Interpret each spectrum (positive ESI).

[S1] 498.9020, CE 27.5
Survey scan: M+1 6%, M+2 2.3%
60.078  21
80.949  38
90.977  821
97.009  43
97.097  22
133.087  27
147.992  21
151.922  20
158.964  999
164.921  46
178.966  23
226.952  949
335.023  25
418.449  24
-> Likely salt cluster ion: C7H3O10F6Na6+. (p = 0.96). Observed at 6.1 min.

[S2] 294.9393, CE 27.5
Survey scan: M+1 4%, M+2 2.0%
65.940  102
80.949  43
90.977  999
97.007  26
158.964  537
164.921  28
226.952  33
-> Likely inorganic or metal-containing ion. (p = 0.80). Observed at 6.1 min.

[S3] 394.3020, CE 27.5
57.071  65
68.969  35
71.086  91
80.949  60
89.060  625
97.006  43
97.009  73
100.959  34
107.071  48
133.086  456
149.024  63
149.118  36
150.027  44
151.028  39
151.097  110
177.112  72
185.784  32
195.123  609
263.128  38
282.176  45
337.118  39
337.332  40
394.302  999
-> [M+Na]+ of C22H42O4; best candidate, uncertain: Di(2-ethylhexyl) adipate, CCCCC(CC)COC(=O)CCCCC(=O)OCC(CC)CCCC. What was isolated is the M+1 isotope of that ion. (p = 0.51) The spectrum may be mixed. Observed at 6.1 min.

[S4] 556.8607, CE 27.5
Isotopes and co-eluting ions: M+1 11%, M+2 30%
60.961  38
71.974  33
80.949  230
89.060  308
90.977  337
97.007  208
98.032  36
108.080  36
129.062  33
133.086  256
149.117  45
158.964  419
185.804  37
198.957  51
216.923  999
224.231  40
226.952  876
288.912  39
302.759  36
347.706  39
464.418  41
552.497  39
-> Likely inorganic or metal-containing ion. (p = 0.80). Observed at 6.1 min.

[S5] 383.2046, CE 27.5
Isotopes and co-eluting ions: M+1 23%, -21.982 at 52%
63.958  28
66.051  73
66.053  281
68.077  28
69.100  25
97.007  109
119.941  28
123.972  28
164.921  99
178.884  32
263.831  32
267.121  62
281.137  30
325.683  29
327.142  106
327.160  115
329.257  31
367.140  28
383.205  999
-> Tentative composition C18H32NaO7+. Observed at 6.1 min.

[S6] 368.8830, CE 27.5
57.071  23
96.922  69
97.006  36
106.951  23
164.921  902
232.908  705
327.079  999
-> Likely inorganic or metal-containing ion. (p = 0.80) The spectrum may be mixed. Observed at 6.1 min.

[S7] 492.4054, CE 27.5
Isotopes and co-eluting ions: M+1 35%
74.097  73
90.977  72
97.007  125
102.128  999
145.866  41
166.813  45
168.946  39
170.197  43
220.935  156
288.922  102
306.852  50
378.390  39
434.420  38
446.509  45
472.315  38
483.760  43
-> Tentative composition C30H54NO4+. (p = 0.82). Observed at 6.1 min.
Assigned peaks: 102.128 = C6H16N+; 74.097 = C4H12N+

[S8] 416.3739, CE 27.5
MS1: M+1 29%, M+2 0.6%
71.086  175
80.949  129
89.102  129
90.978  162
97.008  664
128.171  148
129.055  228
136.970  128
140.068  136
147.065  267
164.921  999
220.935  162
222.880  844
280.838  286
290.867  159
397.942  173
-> Tentative composition C24H50NO4+. A better scan would help confirm this. Much of the strong signal is not assigned to this ion. Observed at 6.1 min.

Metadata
Sample origin: Homo sapiens
Mass spectrometer: Thermo Q Exactive Orbitrap
Study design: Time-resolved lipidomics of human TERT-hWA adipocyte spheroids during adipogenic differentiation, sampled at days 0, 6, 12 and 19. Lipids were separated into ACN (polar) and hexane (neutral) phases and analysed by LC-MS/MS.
Strain: TERT-hWA
Time: day 0
Treatment: adipogenic differentiation cocktail
Material: Adipocyte spheroids
Method: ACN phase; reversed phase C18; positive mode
Extract: ACN phase
Project: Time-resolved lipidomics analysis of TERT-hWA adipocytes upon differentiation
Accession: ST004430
